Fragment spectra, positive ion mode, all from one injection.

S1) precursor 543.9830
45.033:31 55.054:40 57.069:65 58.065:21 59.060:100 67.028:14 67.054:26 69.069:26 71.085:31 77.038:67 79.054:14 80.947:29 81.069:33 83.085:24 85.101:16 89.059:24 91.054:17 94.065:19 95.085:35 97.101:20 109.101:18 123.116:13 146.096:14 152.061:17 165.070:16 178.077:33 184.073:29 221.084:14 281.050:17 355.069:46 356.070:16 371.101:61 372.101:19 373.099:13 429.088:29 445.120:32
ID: Low-mass fragments fit 97.101 C7H13+, 94.065 C6H8N+, 91.054 C7H7+, 83.085 C6H11+, 71.085 C5H11+, 59.060 C2H7N2+, 58.065 C3H8N+. Possible markers: 91.054 (benzyl or tropylium). tR 18.7 min.

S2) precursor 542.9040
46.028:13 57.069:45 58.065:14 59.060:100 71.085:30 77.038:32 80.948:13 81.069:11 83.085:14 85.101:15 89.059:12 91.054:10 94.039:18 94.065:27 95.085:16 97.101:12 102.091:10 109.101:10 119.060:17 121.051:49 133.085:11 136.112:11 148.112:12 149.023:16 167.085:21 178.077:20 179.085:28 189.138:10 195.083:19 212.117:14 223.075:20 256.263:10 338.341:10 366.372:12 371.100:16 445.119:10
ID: Low-mass fragments fit 148.112 C10H14N+, 136.112 C9H14N+, 102.091 C5H12NO+, 97.101 C7H13+, 94.065 C6H8N+, 91.054 C7H7+, 83.085 C6H11+, 71.085 C5H11+, 59.060 C2H7N2+, 58.065 C3H8N+. tR 18.7 min.

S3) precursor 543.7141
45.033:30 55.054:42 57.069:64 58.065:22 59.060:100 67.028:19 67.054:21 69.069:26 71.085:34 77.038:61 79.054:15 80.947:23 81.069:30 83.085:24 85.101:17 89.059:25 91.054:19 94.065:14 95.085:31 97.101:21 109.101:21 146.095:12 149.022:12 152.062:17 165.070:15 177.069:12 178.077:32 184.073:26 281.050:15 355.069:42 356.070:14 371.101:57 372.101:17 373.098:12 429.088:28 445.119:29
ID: Low-mass fragments fit 97.101 C7H13+, 94.065 C6H8N+, 91.054 C7H7+, 83.085 C6H11+, 71.085 C5H11+, 58.065 C3H8N+. Possible markers: 91.054 (benzyl or tropylium). tR 18.7 min.

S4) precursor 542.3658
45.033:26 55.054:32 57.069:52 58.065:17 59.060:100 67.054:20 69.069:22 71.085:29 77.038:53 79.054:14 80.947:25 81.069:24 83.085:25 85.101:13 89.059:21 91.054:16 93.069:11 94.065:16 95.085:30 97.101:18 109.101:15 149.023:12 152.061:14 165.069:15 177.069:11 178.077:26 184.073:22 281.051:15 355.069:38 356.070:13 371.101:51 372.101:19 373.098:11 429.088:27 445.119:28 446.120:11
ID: Low-mass fragments fit 109.101 C8H13+, 97.101 C7H13+, 94.065 C6H8N+, 91.054 C7H7+, 83.085 C6H11+, 71.085 C5H11+, 69.069 C5H9+, 59.060 C2H7N2+, 58.065 C3H8N+. Possible markers: 91.054 (benzyl or tropylium). tR 18.8 min.

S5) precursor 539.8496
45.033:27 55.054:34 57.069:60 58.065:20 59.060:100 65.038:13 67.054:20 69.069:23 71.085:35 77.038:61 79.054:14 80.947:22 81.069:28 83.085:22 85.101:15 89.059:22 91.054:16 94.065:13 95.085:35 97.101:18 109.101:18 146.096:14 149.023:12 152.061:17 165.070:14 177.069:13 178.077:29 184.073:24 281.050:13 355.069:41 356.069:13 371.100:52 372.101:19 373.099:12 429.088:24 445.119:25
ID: Low-mass fragments fit 97.101 C7H13+, 94.065 C6H8N+, 91.054 C7H7+, 85.101 C6H13+, 83.085 C6H11+, 81.069 C6H9+, 71.085 C5H11+, 58.065 C3H8N+. Possible markers: 91.054 (benzyl or tropylium). tR 18.8 min.

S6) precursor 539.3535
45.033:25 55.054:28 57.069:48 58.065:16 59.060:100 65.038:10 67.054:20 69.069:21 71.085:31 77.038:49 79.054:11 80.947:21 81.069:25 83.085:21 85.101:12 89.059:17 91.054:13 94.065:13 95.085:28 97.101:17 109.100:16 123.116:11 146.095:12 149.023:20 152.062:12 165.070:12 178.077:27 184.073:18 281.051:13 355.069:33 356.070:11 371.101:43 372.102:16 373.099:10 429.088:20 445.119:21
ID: Low-mass fragments fit 97.101 C7H13+, 94.065 C6H8N+, 91.054 C7H7+, 83.085 C6H11+, 81.069 C6H9+, 71.085 C5H11+, 58.065 C3H8N+. tR 18.9 min.

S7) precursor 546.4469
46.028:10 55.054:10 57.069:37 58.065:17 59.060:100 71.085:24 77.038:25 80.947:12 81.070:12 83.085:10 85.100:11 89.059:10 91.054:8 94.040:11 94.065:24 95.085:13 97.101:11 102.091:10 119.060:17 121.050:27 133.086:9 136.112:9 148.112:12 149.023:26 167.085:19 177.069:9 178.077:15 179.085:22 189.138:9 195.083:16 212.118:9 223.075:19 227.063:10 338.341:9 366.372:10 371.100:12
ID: Low-mass fragments fit 148.112 C10H14N+, 136.112 C9H14N+, 133.086 C6H13O3+, 102.091 C5H12NO+, 97.101 C7H13+, 94.065 C6H8N+, 94.040 C4H4N3+, 91.054 C7H7+, 89.059 C4H9O2+, 83.085 C6H11+, 81.070 C6H9+, 71.085 C5H11+, 59.060 C2H7N2+, 58.065 C3H8N+. tR 18.9 min.

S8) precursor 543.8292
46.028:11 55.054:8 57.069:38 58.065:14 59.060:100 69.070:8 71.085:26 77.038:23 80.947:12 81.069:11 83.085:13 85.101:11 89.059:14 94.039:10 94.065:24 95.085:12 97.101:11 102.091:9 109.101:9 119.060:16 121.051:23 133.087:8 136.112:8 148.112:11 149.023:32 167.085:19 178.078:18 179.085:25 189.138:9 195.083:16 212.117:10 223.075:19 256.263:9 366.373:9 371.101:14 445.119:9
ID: Low-mass fragments fit 102.091 C5H12NO+, 97.101 C7H13+, 94.065 C6H8N+, 83.085 C6H11+, 71.085 C5H11+, 69.070 C5H9+, 59.060 C2H7N2+, 58.065 C3H8N+. tR 18.9 min.

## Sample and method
Study organism: Water
Preparation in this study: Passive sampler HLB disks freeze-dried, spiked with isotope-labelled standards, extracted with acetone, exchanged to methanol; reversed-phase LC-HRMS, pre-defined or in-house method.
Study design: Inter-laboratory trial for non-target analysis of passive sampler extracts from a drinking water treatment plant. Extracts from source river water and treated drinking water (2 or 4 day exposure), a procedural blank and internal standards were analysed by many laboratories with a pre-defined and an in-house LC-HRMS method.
Material: drinking water passive sampler extract
Method: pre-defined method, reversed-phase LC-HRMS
